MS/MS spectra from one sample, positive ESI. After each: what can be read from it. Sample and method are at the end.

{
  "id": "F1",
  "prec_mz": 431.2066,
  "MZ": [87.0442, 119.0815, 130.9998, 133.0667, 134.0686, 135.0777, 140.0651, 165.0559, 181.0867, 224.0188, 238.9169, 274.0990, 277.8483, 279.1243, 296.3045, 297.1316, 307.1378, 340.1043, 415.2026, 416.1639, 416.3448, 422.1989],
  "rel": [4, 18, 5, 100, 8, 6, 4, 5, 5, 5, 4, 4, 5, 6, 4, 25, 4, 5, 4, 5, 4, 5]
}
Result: The ion is C24H31O7+. A better scan would help confirm this. Much of the strong signal is not assigned to this ion. Retention time: 7.2 min.

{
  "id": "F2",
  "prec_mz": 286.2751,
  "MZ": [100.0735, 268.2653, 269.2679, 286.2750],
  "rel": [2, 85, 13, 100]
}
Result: The ion is C17H36NO2+. A better scan would help confirm this. Retention time: 7.2 min.

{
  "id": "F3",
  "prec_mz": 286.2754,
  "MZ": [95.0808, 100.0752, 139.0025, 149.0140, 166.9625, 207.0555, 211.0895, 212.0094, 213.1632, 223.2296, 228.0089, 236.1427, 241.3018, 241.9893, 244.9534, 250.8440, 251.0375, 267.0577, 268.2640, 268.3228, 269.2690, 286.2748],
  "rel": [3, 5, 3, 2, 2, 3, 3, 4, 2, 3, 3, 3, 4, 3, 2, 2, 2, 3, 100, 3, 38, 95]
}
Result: The ion is C17H36NO2+. A better scan would help confirm this. (p = 0.97). Retention time: 7.2 min.
Fragment ions: 100.0752 C5H10NO+; 268.2640 C17H34NO+ (loss of H2O); 286.2748 precursor

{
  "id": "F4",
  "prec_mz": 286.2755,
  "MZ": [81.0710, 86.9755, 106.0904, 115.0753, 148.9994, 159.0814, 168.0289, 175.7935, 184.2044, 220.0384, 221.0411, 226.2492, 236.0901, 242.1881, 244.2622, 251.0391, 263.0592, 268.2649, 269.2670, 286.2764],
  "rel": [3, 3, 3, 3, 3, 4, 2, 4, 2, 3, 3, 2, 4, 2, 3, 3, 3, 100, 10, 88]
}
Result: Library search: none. Ranked ion formulas (unconfirmed): C17H36NO2+ (30% of fragment height). Top candidate: [M+H]+ of C17H35NO2. Neutral losses: H2O to 268.2649. Retention time: 7.2 min.

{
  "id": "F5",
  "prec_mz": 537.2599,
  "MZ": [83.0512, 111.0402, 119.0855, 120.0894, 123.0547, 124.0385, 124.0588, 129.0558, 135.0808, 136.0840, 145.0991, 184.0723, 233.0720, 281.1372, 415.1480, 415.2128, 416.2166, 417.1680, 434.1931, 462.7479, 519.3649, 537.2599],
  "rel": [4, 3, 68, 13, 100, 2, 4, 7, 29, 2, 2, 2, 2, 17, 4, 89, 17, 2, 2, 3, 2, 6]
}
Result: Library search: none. No formula scored well. Small ions: 135.0808 C9H11O+, 119.0855 C9H11+. Retention time: 7.3 min.

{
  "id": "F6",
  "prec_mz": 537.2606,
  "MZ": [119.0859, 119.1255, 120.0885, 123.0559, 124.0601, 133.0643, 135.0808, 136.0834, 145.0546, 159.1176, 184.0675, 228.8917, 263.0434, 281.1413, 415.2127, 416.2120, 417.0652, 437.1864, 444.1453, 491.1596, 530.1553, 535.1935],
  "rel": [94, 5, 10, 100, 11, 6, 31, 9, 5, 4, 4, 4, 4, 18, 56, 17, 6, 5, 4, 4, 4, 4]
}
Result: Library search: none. No formula scored well. Small ions: 135.0808 C9H11O+, 119.0859 C9H11+. Retention time: 7.4 min.

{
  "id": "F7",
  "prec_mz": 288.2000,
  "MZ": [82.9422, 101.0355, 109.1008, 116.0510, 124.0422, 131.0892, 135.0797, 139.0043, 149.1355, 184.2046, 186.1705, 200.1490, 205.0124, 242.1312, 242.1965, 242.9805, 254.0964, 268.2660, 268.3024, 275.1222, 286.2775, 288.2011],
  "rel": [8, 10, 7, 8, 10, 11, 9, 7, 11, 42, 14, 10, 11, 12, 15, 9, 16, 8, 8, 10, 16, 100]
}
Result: Ion formula probably C15H30NO2S+. Retention time: 7.4 min.

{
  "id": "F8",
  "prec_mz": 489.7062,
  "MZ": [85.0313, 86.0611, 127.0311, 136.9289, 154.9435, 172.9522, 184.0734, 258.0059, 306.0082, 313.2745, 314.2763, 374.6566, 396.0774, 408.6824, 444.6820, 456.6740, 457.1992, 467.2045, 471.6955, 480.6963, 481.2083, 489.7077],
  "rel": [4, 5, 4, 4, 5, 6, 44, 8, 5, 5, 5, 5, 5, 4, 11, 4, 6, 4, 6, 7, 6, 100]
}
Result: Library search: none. No formula scored well. Neutral losses: H2O to 471.6955, CH3NO to 444.6820. Retention time: 7.6 min.

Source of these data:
Organism: Mus musculus
Acquired on: maXis
Treatment: poly I:C, no Streptococcus
Material: fetal liver
Project: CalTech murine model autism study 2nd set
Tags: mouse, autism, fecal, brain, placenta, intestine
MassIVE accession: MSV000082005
